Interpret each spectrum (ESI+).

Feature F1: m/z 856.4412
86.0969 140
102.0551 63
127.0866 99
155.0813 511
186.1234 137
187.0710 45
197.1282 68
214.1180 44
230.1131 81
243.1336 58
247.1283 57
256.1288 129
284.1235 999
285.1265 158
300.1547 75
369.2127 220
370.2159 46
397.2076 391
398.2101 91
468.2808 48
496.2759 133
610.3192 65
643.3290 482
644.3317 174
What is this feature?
Likely formula C37H61N9O14 ([M+H]+, ion C37H62N9O14+). Eluted at 1.7 min.
Chance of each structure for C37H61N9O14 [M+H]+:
- CCC(C)C(NC(=O)C(CCC(=O)O)NC(=O)CNC(=O)C1CCCN1C(=O)C(NC(=O)C(N)CC(N)=O)C(C)C)C(=O)NC(C(=O)NC(CCC(=O)O)C(=O)O)C(C)C (in silico) 7%
- CC(C)CC(NC(=O)C(CCC(=O)O)NC(=O)CNC(=O)C1CCCN1C(=O)C(NC(=O)C(N)CC(N)=O)C(C)C)C(=O)NC(C(=O)NC(CCC(=O)O)C(=O)O)C(C)C (in silico) 4%
- none of these 89%
Assigned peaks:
- 86.0969: C5H12N+
- 102.0551: C4H8NO2+
- 127.0866: C6H11N2O+
- 155.0813: C7H11N2O2+
- 186.1234: C8H16N3O2+
- 187.0710: C7H11N2O4+
- 197.1282: C10H17N2O2+
- 214.1180: C9H16N3O3+
- 230.1131: C9H16N3O4+
- 243.1336: C11H19N2O4+
- 247.1283: C10H19N2O5+
- 256.1288: C11H18N3O4+
- 284.1235: C12H18N3O5+
- 300.1547: C13H22N3O5+
- 643.3290: C28H47N6O11+

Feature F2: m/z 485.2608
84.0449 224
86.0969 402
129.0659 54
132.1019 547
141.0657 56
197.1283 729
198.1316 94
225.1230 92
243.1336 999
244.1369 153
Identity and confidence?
Ion formula probably C22H37N4O8+. Eluted at 1.7 min.
Assigned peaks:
- 84.0449: C4H6NO+
- 86.0969: C5H12N+
- 129.0659: C5H9N2O2+
- 132.1019: C6H14NO2+
- 141.0657: C6H9N2O2+
- 197.1283: C10H17N2O2+
- 225.1230: C11H17N2O3+
- 243.1336: C11H19N2O4+

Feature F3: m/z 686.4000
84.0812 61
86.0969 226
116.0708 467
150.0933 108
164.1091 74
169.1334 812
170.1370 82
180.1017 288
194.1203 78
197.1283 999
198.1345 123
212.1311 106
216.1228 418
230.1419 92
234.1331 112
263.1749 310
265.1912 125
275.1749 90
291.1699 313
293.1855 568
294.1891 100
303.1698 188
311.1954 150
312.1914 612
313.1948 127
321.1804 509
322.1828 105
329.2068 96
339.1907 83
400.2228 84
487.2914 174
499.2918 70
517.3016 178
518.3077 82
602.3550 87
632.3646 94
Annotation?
Fragments with one fitting formula: 169.1334 C9H17N2O+, 116.0708 C5H10NO2+, 86.0969 C5H12N+, 84.0812 C5H10N+. Candidate ion formulas, none certain: C35H57N3NaO9+ (score 0.36, explains 97%). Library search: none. Eluted at 1.8 min.

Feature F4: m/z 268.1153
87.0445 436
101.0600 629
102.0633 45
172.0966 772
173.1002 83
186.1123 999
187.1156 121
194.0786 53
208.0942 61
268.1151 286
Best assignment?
Fragments with one fitting formula: 172.0966 C8H14NO3+, 101.0600 C5H9O2+, 87.0445 C4H7O2+. Candidate ion formulas, none certain: C11H19NNaO5+ (score 0.18, explains 78%). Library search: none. Eluted at 2.0 min.

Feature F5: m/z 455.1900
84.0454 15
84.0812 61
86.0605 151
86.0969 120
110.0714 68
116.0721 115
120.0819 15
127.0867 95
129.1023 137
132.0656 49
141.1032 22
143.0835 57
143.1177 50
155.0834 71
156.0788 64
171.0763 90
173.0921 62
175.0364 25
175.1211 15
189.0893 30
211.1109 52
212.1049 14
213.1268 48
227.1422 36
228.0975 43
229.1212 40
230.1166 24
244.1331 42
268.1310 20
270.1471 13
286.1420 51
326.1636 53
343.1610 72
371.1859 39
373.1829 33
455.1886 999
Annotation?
Fragments with one fitting formula: 173.0921 C7H13N2O3+, 171.0763 C7H11N2O3+, 143.1177 C7H15N2O+, 132.0656 C5H10NO3+, 129.1023 C6H13N2O+, 127.0867 C6H11N2O+, 110.0714 C5H8N3+, 86.0969 C5H12N+, 86.0605 C4H8NO+, 84.0812 C5H10N+. Formula: undetermined. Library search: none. Eluted at 1.3 min.

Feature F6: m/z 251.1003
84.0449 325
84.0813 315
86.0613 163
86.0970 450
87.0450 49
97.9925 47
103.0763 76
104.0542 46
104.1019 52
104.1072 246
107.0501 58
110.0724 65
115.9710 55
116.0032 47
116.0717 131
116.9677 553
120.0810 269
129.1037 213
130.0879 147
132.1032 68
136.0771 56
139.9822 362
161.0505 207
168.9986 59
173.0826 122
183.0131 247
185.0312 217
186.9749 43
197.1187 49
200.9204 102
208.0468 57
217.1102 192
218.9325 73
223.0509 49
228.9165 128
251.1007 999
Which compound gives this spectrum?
The ion is C10H16N2NaO4+. Another ion of the same compound would help confirm this. Eluted at 1.3 min.

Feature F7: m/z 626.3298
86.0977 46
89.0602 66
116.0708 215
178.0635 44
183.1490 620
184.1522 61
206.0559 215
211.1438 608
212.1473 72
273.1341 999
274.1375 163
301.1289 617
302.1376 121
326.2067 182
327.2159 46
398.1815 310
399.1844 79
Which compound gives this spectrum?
Likely formula C31H43N7O7 ([M+H]+, ion C31H44N7O7+). Eluted at 2.5 min.
Assigned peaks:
- 116.0708: C5H10NO2+
- 183.1490: C10H19N2O+
- 206.0559: C9H8N3O3+
- 211.1438: C11H19N2O2+
- 326.2067: C16H28N3O4+
- 327.2159: C18H31O5+
- 398.1815: C20H24N5O4+

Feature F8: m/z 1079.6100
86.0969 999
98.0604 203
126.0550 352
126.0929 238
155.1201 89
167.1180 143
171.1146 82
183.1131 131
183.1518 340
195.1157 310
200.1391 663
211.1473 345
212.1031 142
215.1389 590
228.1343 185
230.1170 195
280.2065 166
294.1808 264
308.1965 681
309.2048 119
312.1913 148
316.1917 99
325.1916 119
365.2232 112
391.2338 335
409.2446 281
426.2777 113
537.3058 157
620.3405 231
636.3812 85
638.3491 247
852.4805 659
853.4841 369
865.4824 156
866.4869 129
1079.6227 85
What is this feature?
[M+H]+ of C49H82N12O15; a weak lead is CCC(C)C(NC(=O)C(N)CC(N)=O)C(=O)N1CCCC1C(=O)N1CCCC1C(=O)NC(CC(C)C)C(=O)NC(C(=O)NC(CCC(N)=O)C(=O)NC(C(=O)N1CCCC1C(=O)NC(C(=O)O)C(C)C)C(C)O)C(C)O or something close to it. Eluted at 1.9 min.
Chance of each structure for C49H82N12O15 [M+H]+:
- CCC(C)C(NC(=O)C(N)CC(N)=O)C(=O)N1CCCC1C(=O)N1CCCC1C(=O)NC(CC(C)C)C(=O)NC(C(=O)NC(CCC(N)=O)C(=O)NC(C(=O)N1CCCC1C(=O)NC(C(=O)O)C(C)C)C(C)O)C(C)O 29%
- none of these 71%
Assigned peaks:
- 86.0969: C5H12N+
- 98.0604: C5H8NO+
- 126.0550: C6H8NO2+
- 167.1180: C9H15N2O+
- 183.1131: C9H15N2O2+
- 200.1391: C9H18N3O2+
- 211.1473: C16H19+
- 212.1031: C9H14N3O3+
- 215.1389: C10H19N2O3+
- 228.1343: C10H18N3O3+
- 230.1170: C14H16NO2+
- 280.2065: C20H26N+
- 294.1808: C15H24N3O3+
- 308.1965: C16H26N3O3+
- 309.2048: C16H27N3O3+•
- 312.1913: C15H26N3O4+
- 316.1917: C19H26NO3+
- 325.1916: C20H25N2O2+
- 365.2232: C23H29N2O2+
- 866.4869: C41H68N7O13+

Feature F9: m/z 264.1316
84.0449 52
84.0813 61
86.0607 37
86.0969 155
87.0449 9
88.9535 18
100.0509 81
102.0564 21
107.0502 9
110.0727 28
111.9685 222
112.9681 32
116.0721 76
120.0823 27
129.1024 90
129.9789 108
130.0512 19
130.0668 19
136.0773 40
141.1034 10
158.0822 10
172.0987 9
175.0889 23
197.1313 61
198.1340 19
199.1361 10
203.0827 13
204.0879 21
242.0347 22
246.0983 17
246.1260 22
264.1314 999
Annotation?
The ion is C11H19N3NaO3+. Another ion of the same compound would help confirm this. Eluted at 1.4 min.

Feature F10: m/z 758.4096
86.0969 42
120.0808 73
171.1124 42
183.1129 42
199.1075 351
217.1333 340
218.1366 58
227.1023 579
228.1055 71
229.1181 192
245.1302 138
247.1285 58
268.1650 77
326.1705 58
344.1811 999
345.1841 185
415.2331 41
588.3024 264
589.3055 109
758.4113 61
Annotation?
Likely formula C37H55N7O10 ([M+H]+, ion C37H56N7O10+). Likely class: Carboxylic acids and derivatives. Eluted at 2.0 min.
Chance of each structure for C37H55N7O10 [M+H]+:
- CC(NC(=O)C(N)C(C)C)C(=O)N1CCCC1C(=O)NC(Cc1ccccc1)C(=O)N1CCCC1C(=O)NC(CCC(=O)O)C(=O)NC(C(=O)O)C(C)C (in silico) 22%
- none of these 78%
Assigned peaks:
- 86.0969: C5H12N+
- 120.0808: C8H10N+
- 171.1124: C8H15N2O2+
- 183.1129: C9H15N2O2+
- 199.1075: C9H15N2O3+
- 217.1333: C13H17N2O+
- 227.1023: C10H15N2O4+
- 229.1181: C10H17N2O4+
- 247.1285: C10H19N2O5+
- 268.1650: C13H22N3O3+
- 326.1705: C15H24N3O5+
- 344.1811: C15H26N3O6+
- 588.3024: C29H42N5O8+
- 758.4113: C37H56N7O10+ precursor

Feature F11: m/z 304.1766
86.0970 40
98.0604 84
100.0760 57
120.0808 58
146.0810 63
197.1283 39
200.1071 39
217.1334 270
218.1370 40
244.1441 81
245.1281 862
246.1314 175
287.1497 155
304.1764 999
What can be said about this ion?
[M+H]+ of C15H21N5O2; probably N=C(N)NCCCC1NC(=O)C(Cc2ccccc2)NC1=O or a near isomer. Likely class: Carboxylic acids and derivatives. Eluted at 1.3 min.
Chance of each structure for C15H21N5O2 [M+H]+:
- N=C(N)NCCCC1NC(=O)C(Cc2ccccc2)NC1=O 74%
- none of these 26%
Assigned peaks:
- 86.0970: C5H12N+
- 98.0604: C5H8NO+
- 100.0760: C5H10NO+
- 120.0808: C8H10N+
- 197.1283: C10H17N2O2+
- 200.1071: C13H14NO+
- 217.1334: C13H17N2O+
- 244.1441: C14H18N3O+
- 245.1281: C14H17N2O2+
- 287.1497: C15H19N4O2+
- 304.1764: C15H22N5O2+ precursor

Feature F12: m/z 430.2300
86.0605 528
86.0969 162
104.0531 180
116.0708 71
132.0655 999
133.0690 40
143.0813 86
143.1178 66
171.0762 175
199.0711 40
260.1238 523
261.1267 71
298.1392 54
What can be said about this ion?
Likely formula C18H31N5O7 ([M+H]+, ion C18H32N5O7+). Likely class: Carboxylic acids and derivatives. A better scan would help confirm this. Eluted at 1.3 min.
Chance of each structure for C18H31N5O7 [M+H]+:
- CC(C)CC(NC(=O)CN)C(=O)N1CC(O)CC1C(=O)NCC(=O)NC(C)C(=O)O (in silico) 8%
- CCC(C)C(NC(=O)CN)C(=O)N1CC(O)CC1C(=O)NCC(=O)NC(C)C(=O)O (in silico) 3%
- none of these 89%
Assigned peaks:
- 86.0605: C4H8NO+
- 86.0969: C5H12N+
- 116.0708: C5H10NO2+
- 132.0655: C5H10NO3+
- 143.0813: C6H11N2O2+
- 143.1178: C7H15N2O+
- 171.0762: C7H11N2O3+
- 199.0711: C8H11N2O4+
- 260.1238: C10H18N3O5+
- 298.1392: C13H20N3O5+

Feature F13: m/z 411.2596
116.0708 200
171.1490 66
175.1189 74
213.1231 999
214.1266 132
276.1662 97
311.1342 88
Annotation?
[M+H]+ of C20H34N4O5; probably CC(C)C(N)C(=O)NC(C(=O)N1CCCC1C(=O)N1CCCC1C(=O)O)C(C)C or a near isomer. Likely class: Polypeptides. Eluted at 1.4 min.
Chance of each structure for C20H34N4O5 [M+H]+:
- CC(C)C(N)C(=O)NC(C(=O)N1CCCC1C(=O)N1CCCC1C(=O)O)C(C)C 75%
- none of these 25%
Assigned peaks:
- 116.0708: C5H10NO2+
- 171.1490: C9H19N2O+
- 175.1189: C6H15N4O2+
- 213.1231: C10H17N2O3+
- 311.1342: C13H19N4O5+

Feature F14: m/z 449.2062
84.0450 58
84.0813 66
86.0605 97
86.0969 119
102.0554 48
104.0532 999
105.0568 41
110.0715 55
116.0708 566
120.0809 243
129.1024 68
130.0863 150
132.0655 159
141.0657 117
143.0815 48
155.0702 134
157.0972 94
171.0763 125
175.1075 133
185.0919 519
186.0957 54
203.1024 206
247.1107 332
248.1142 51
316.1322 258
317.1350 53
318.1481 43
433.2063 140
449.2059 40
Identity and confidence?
[M+H]+ of C18H32N4O7S; a weak lead is CSCCC(NC(=O)C(NC(=O)C(N)C(C)O)C(C)O)C(=O)N1CCCC1C(=O)O or something close to it. Eluted at 1.4 min.
Chance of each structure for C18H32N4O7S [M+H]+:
- CSCCC(NC(=O)C(NC(=O)C(N)C(C)O)C(C)O)C(=O)N1CCCC1C(=O)O 23%
- CSCCC(N)C(=O)NC(C(=O)NC(C(=O)N1CCCC1C(=O)O)C(C)O)C(C)O (in silico) 3%
- none of these 74%
Assigned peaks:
- 84.0450: C4H6NO+
- 84.0813: C5H10N+
- 86.0605: C4H8NO+
- 86.0969: C5H12N+
- 102.0554: C4H8NO2+
- 104.0532: C4H10NS+
- 110.0715: C5H8N3+
- 116.0708: C5H10NO2+
- 120.0809: C8H10N+
- 129.1024: C6H13N2O+
- 130.0863: C6H12NO2+
- 132.0655: C5H10NO3+
- 141.0657: C6H9N2O2+
- 143.0815: C6H11N2O2+
- 155.0702: C8H11O3+
- 157.0972: C7H13N2O2+
- 171.0763: C7H11N2O3+
- 175.1075: C7H15N2O3+
- 185.0919: C8H13N2O3+
- 203.1024: C8H15N2O4+
- 247.1107: C10H19N2O3S+
- 316.1322: C13H22N3O4S+
- 318.1481: C13H24N3O4S+
- 449.2059: C18H33N4O7S+ precursor

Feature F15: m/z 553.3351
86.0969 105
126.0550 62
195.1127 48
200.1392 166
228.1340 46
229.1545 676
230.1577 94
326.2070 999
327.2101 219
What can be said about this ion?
[M+H]+ of C26H44N6O7; a weak lead is CCC(C)C(NC(=O)C(N)CC(N)=O)C(=O)N1CCCC1C(=O)N1CCCC1C(=O)NC(CC(C)C)C(=O)O or something close to it. Likely class: Polypeptides. Eluted at 1.9 min.
Chance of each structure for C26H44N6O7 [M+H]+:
- CCC(C)C(NC(=O)C(N)CC(N)=O)C(=O)N1CCCC1C(=O)N1CCCC1C(=O)NC(CC(C)C)C(=O)O 30%
- CCC(C)C(NC(=O)C1CCCN1C(=O)C1CCCN1C(=O)C(NC(=O)C(N)CC(N)=O)C(C)CC)C(=O)O (in silico) 10%
- none of these 60%
Assigned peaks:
- 86.0969: C5H12N+
- 126.0550: C6H8NO2+
- 195.1127: C10H15N2O2+
- 200.1392: C9H18N3O2+
- 228.1340: C10H18N3O3+
- 229.1545: C11H21N2O3+
- 326.2070: C16H28N3O4+

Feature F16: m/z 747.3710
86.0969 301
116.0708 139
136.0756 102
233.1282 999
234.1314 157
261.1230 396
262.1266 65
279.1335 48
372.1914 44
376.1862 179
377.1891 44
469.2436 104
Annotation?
Likely formula C39H50N6O9 ([M+H]+, ion C39H51N6O9+). Eluted at 2.3 min.
Assigned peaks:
- 86.0969: C5H12N+
- 116.0708: C5H10NO2+
- 136.0756: C8H10NO+
- 233.1282: C13H17N2O2+
- 261.1230: C14H17N2O3+
- 279.1335: C14H19N2O4+
- 372.1914: C20H26N3O4+
- 376.1862: C19H26N3O5+

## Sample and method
Source: Rothia sp.
Mass spectrometer: Q-Exactive
Preparation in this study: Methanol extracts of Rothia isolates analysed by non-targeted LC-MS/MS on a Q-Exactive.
Study design: Non-targeted LC-MS/MS profiling of methanol extracts from two Rothia isolates, with an agar blank, to look at their metabolites including valinomycin. The design compares two isolates.
Strain: isolate 4
Extract: methanol
Project: Rothia Isolates
